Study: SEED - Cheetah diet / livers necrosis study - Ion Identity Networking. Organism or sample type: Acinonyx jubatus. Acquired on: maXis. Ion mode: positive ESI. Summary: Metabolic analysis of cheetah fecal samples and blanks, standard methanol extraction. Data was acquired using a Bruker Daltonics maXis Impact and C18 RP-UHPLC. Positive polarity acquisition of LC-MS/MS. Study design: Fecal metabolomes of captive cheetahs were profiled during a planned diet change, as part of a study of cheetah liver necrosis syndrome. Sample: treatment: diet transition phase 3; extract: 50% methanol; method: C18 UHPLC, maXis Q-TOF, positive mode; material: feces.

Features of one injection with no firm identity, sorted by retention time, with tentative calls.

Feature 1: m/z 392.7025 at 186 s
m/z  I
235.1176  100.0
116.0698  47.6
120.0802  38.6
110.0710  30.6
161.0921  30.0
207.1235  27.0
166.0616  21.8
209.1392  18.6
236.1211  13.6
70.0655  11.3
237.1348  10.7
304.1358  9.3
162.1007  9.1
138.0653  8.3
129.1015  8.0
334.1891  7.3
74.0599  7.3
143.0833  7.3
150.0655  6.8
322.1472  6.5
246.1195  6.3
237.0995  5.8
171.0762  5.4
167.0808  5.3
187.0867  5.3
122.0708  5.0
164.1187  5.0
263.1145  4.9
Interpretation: Small ions: 120.0802 C8H10N+, 116.0698 C5H10NO2+, 74.0599 C3H8NO+, 70.0655 C4H8N+. Possible markers: 120.0802 (phenylalanine immonium).

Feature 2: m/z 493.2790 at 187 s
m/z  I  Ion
493.2811  100.0  C28H37N4O4+ (precursor)
265.0855  55.4  C17H13O3+
155.1175  27.2  C8H15N2O+
229.2027  18.0
251.0701  16.4  C16H11O3+
173.0924  15.4  C7H13N2O3+
214.1916  12.0  C11H24N3O+
266.0878  10.8
86.0970  10.1  C5H12N+
187.1073  10.1  C8H15N2O3+
464.2585  10.0
70.0664  9.9
136.0762  9.5  C8H10NO+
120.0566  8.4  C8H8O+•
129.1027  8.0  C6H13N2O+
465.2585  7.8  C27H35N3O4+•
155.0808  6.9  C7H11N2O2+
119.0464  6.8  C6H5N3+•
173.1259  6.5
84.0805  6.4  C5H10N+
120.0813  5.7  C8H10N+
72.0796  5.5  C4H10N+
249.1248  5.5
230.2022  5.3
189.0813  5.0
450.2346  4.7  C26H32N3O4+ (loss of C2H5N)
183.1457  4.6
476.2534  4.6  C28H34N3O4+ (loss of NH3)
Interpretation: [M+H]+ of C28H36N4O4; a weak lead is O=C1C2c3cc(ccc3OC2c2ccc(O)cc2)C2CC(O)=NCCCN1CCCCNCCCN2 or something close to it. This scan alone may not settle the call. Estimated probability 0.51.
Chance of each structure for C28H36N4O4 [M+H]+: 28% O=C1C2c3cc(ccc3OC2c2ccc(O)cc2)C2CC(O)=NCCCN1CCCCNCCCN2 | 10% O=C1CC2NCCCNCCCCN(CCCN1)C(=O)C=Cc1ccc(O)c(c1)Oc1ccc2cc1 | 9% O=C1CC2NCCCNCCCCN(CCCN1)C(=O)C1c3c(cccc32)OC1c1ccc(O)cc1 | 5% O=C1CC2NCCCCNCCCN(CCCN1)C(=O)C1c3cc2ccc3OC1c1ccc(O)cc1 | 48% not listed

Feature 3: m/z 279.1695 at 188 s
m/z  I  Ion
120.0804  100.0  C8H10N+ (loss of C7H13NO3)
86.0964  30.3  C5H12N+ (loss of C10H11NO3)
103.0542  10.7  C8H7+ (loss of C7H16N2O3)
121.0837  9.9
166.0839  4.5
104.0563  2.1
87.0999  1.9
84.0824  1.8
110.0728  1.7
91.0530  1.7
162.0968  1.5
Interpretation: [M+H]+ of C15H22N2O3; a weak lead is H-Phe-Leu-OH, CC(C)CC(NC(=O)C(N)Cc1ccccc1)C(=O)O or something close to it. Estimated probability 0.55.

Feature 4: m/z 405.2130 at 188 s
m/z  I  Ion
188.0701  100.0  C11H10NO2+
205.0970  37.7  C11H13N2O2+
173.1286  26.2  C8H17N2O2+
146.0597  17.0  C9H8NO+
306.1436  16.8  C15H20N3O4+ (loss of C5H9NO)
189.0734  15.0
159.0910  14.9  C10H11N2+
128.1064  14.4  C7H14NO+
201.1212  8.5  C9H17N2O3+
144.0800  7.8  C10H10N+
72.0811  6.3  C4H10N+
138.0902  4.8  C8H12NO+
170.0594  3.8
155.1180  3.7
86.0989  3.6
217.0973  3.2
130.0615  3.1
136.0750  3.1
111.0899  2.9
288.1321  2.7
129.0655  2.7
307.1465  2.7
116.0708  2.6
316.1238  2.4
190.0752  2.3
206.1018  2.2
260.1425  2.2
183.1081  2.2
Interpretation: Likely CC(C)C(N)C(=O)NC(C(=O)NC(Cc1c[nH]c2ccccc12)C(=O)O)C(C)O or a close isomer (C20H28N4O5, [M+H]+). Class: Polypeptides. Estimated probability 0.73.
Chance of each structure for C20H28N4O5 [M+H]+: 73% CC(C)C(N)C(=O)NC(C(=O)NC(Cc1c[nH]c2ccccc12)C(=O)O)C(C)O | 27% not listed

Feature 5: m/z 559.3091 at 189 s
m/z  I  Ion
200.1390  100.0  C9H18N3O2+
228.1335  34.2  C10H18N3O3+
213.1232  30.9  C10H17N2O3+
215.1386  19.3  C10H19N2O3+
243.1336  17.8
86.0963  17.4  C5H12N+
202.0824  16.7  C7H12N3O4+
116.0717  15.7
173.0913  15.7  C7H13N2O3+
341.2184  14.0
201.0843  12.2  C6H11N5O3+•
72.0806  11.4  C4H10N+
171.1118  11.3  C8H15N2O2+
189.0890  10.6
201.1412  10.1
230.1107  10.0
209.0914  9.6  C10H13N2O3+
143.1175  9.4  C7H15N2O+
183.1102  9.2
141.1015  9.2  C7H13N2O+
129.1022  8.6  C6H13N2O+
143.0820  7.6  C6H11N2O2+
199.1791  7.4  C11H23N2O+
155.1183  7.4  C8H15N2O+
214.1221  7.3  C14H16NO+
227.1013  7.3
229.1348  7.2
136.0751  6.9  C8H10NO+
Interpretation: Likely formula C24H42N6O9 ([M+H]+, ion C24H43N6O9+). Estimated probability 0.87.

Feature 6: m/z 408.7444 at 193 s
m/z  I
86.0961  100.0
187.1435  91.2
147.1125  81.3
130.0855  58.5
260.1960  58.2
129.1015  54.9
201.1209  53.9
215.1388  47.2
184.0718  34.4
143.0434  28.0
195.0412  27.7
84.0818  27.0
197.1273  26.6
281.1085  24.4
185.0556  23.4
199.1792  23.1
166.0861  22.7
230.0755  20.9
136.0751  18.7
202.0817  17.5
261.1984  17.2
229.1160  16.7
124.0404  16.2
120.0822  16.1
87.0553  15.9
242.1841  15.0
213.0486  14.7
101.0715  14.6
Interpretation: Small ions: 143.0434 C5H7N2O3+, 101.0715 C4H9N2O+, 87.0553 C3H7N2O+, 86.0961 C5H12N+.

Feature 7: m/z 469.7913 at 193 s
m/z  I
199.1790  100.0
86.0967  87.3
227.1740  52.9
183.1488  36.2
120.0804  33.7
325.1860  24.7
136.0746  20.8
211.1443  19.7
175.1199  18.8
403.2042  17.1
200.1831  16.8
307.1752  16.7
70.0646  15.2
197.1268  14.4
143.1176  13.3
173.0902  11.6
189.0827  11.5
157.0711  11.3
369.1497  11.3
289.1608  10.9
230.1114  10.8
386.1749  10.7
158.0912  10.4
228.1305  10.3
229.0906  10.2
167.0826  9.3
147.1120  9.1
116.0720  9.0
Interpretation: Small ions: 147.1120 C6H15N2O2+, 120.0804 C8H10N+, 86.0967 C5H12N+, 70.0646 C4H8N+. Possible markers: 120.0804 (phenylalanine immonium), 86.0967 (leucine or isoleucine immonium), 70.0646 (proline immonium).

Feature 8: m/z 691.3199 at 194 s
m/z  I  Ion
309.1230  100.0  C18H17N2O3+
173.0905  35.8  C7H13N2O3+
283.1460  33.2  C22H19+
120.0805  30.6  C8H10N+
175.0846  28.2  C10H11N2O+
292.0948  27.9  C18H14NO3+
189.0856  27.3  C7H13N2O4+
310.1260  23.4
242.1493  22.1  C11H20N3O3+
199.1105  16.7  C14H15O+
115.0862  16.5  C5H11N2O+
86.0983  15.6
230.1127  14.1  C9H16N3O4+
396.1537  13.8  C21H22N3O5+
147.0762  13.8  C5H11N2O3+
129.1008  13.3  C6H13N2O+
136.0753  12.7  C8H10NO+
116.0711  12.7  C5H10NO2+
249.0861  12.7  C12H13N2O4+
527.2443  12.7
222.0726  12.4
217.1202  11.9
155.0798  11.6  C7H11N2O2+
162.0529  11.2
264.1004  11.1  C17H14NO2+
284.1501  11.1
292.1304  10.3
183.1466  10.2
Interpretation: Tentative composition C33H47N4O12+. This scan alone may not settle the call. Estimated probability 0.63.

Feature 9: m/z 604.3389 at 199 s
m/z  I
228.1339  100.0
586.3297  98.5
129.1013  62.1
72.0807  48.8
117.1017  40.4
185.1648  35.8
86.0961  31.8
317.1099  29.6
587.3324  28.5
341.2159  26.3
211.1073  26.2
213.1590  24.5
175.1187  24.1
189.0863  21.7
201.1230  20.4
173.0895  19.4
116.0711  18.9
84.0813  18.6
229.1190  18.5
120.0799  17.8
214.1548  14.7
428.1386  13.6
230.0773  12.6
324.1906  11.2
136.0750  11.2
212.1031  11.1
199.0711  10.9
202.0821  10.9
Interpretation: Candidate ion formulas, none certain: C35H46N3O6+ (score 0.08, explains 96%). Losses from the precursor: H2O to 586.3297. Small ions: 120.0799 C8H10N+, 117.1017 C5H13N2O+, 116.0711 C5H10NO2+, 86.0961 C5H12N+, 84.0813 C5H10N+, 72.0807 C4H10N+. Possible markers: 120.0799 (phenylalanine immonium), 86.0961 (leucine or isoleucine immonium), 84.0813 (lysine or pipecolate immonium).

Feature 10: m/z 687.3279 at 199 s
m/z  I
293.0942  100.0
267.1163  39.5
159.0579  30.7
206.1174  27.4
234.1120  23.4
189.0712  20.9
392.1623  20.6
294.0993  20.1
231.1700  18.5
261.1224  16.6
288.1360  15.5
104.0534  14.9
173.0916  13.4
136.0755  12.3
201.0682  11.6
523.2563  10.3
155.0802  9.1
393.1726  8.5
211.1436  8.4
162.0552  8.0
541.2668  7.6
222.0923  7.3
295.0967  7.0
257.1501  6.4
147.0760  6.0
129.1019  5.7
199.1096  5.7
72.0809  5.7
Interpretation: Small ions: 72.0809 C4H10N+.

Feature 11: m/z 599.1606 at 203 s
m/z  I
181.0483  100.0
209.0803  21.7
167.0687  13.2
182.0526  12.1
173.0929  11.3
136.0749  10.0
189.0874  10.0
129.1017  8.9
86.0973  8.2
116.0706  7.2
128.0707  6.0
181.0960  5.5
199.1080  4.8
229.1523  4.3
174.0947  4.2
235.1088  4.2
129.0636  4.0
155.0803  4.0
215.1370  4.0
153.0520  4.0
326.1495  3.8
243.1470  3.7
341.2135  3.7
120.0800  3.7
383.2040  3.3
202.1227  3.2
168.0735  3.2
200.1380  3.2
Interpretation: Small ions: 128.0707 C6H10NO2+, 116.0706 C5H10NO2+, 86.0973 C5H12N+.

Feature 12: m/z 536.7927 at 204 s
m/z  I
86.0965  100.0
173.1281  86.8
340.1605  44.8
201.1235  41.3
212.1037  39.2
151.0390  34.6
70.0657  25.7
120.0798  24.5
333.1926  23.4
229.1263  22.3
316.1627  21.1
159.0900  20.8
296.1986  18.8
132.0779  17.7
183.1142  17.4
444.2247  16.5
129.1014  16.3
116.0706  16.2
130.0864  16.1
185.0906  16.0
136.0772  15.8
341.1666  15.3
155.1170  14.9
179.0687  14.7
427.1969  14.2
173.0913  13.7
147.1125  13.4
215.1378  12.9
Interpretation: Small ions: 130.0864 C6H12NO2+, 116.0706 C5H10NO2+, 86.0965 C5H12N+, 70.0657 C4H8N+. Possible markers: 86.0965 (leucine or isoleucine immonium), 70.0657 (proline immonium).

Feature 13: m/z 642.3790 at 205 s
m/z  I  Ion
187.1072  100.0  C8H15N2O3+
586.3319  58.6
343.1614  54.3
215.1020  28.2
86.0956  25.8  C5H12N+
621.8440  25.8
129.1018  24.5  C6H13N2O+
317.1098  24.4
189.0861  22.2
173.0927  22.1  C7H13N2O3+
456.2422  22.1
72.0812  18.0  C4H10N+
136.0757  17.8  C8H10NO+
185.1639  17.4  C10H21N2O+
587.3268  15.1  C25H45N7O9+•
70.0665  14.2
344.1675  13.6
155.0825  13.2
214.1538  13.2  C10H20N3O2+
101.0704  12.9  C4H9N2O+
201.1231  12.9  C9H17N2O3+
242.1505  12.0
489.2797  11.3
202.0806  9.9  C7H12N3O4+
169.0983  9.6
212.0996  9.4
565.6548  9.2
565.3081  8.9
Interpretation: Likely formula C29H51N7O9 ([M+H]+, ion C29H52N7O9+). This scan alone may not settle the call. Estimated probability 0.84.

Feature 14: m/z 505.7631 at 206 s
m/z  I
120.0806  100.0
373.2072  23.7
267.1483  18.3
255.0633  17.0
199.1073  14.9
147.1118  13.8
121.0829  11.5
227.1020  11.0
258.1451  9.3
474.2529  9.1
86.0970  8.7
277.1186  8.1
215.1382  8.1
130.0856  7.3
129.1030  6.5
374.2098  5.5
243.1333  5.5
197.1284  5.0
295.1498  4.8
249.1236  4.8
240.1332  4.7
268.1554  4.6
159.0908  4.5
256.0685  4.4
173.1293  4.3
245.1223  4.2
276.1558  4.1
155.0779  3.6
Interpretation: Small ions: 147.1118 C6H15N2O2+, 120.0806 C8H10N+, 86.0970 C5H12N+. Possible markers: 120.0806 (phenylalanine immonium).

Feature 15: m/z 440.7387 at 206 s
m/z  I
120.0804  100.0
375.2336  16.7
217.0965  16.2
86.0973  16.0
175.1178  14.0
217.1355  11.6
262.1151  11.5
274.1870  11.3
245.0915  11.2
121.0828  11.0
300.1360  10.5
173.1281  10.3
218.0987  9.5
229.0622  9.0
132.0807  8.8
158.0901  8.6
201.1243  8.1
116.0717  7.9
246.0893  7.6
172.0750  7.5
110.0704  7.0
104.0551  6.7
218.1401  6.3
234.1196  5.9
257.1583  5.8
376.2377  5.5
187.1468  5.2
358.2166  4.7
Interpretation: Small ions: 132.0807 C9H10N+, 120.0804 C8H10N+, 86.0973 C5H12N+. Possible markers: 120.0804 (phenylalanine immonium), 86.0973 (leucine or isoleucine immonium).

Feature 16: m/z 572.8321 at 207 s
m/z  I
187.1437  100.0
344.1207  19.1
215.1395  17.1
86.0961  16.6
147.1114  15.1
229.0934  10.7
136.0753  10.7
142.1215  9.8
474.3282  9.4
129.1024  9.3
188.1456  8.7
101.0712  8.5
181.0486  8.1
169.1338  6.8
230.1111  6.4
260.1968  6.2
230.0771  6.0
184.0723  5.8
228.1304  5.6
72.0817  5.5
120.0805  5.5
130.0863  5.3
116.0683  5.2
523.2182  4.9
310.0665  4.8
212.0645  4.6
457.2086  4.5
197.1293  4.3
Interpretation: Small ions: 169.1338 C9H17N2O+, 147.1114 C6H15N2O2+, 129.1024 C6H13N2O+, 120.0805 C8H10N+, 101.0712 C4H9N2O+, 86.0961 C5H12N+, 72.0817 C4H10N+.

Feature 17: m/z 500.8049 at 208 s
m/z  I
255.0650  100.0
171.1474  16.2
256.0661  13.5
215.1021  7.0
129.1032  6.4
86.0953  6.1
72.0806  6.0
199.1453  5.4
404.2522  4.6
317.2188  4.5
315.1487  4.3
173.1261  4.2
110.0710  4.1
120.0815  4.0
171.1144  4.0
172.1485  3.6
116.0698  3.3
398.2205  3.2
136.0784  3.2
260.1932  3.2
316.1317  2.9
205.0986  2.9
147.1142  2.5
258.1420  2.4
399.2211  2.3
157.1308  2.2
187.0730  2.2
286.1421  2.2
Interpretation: Small ions: 86.0953 C5H12N+, 72.0806 C4H10N+.

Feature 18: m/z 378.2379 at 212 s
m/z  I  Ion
86.0965  100.0  C5H12N+
185.1647  78.0  C10H21N2O+ (loss of C10H11NO3)
120.0801  59.3  C8H10N+
166.0850  32.2  C9H12NO2+
72.0811  29.5  C4H10N+
279.1650  15.0
213.1586  11.2  C11H21N2O2+ (loss of C9H11NO2)
121.0825  6.7
110.0719  5.3
186.1671  4.8
275.0692  4.3
263.1391  4.1  C14H19N2O3+ (loss of C6H13NO)
265.1527  4.1  C14H21N2O3+ (loss of C6H11NO)
334.0984  4.0
180.0975  3.8
280.1776  3.8
348.1610  3.6
116.0707  3.5
87.0960  3.4
Interpretation: [M+H]+ of C20H31N3O4; a weak lead is Val-Ile-Phe, CCC(C)C(NC(=O)C(N)C(C)C)C(=O)NC(Cc1ccccc1)C(=O)O or something close to it. Estimated probability 0.52.
Chance of each structure for C20H31N3O4 [M+H]+: 19% Val-Leu-Phe, CC(C)CC(NC(=O)C(N)C(C)C)C(=O)NC(Cc1ccccc1)C(=O)O | 8% Val-Ile-Phe, CCC(C)C(NC(=O)C(N)C(C)C)C(=O)NC(Cc1ccccc1)C(=O)O | 73% not listed

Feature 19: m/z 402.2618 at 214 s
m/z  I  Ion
402.2627  100.0  C24H36NO4+ (precursor)
384.2542  28.7  C24H34NO3+ (loss of H2O)
86.0947  10.2
340.2641  8.7  C23H34NO+ (loss of CH2O3)
120.0809  7.7  C8H10N+
183.1516  5.8
322.2523  5.2  C23H32N+ (loss of CH4O4)
207.1132  5.1
341.2667  5.0
157.1342  4.7
158.0906  3.5
130.0836  3.4
162.0881  3.0
268.1594  2.9
301.1305  2.9
Interpretation: Tentative composition C24H36NO4+. This scan alone may not settle the call. Estimated probability 0.82.
Chance of each structure for C24H35NO4 [M+H]+: 12% Aspochalasin D, CC1=CC2C=C(C)C(C)C3C(CC(C)C)N=C(O)C23C(=O)C=CC(O)C(O)CC1 | 4% Aspochalasin S, CC1=CC2C=C(C)C(C)C3C(CC(C)C)NC(=O)C23C(=O)CC(O)C(=O)CCC1 | 3% Aspochalasin P, CC1=CC2C=C(C)C(C)C3C(CC(C)C)NC(=O)C23C(=O)CCC(=O)C(O)CC1 | 81% not listed
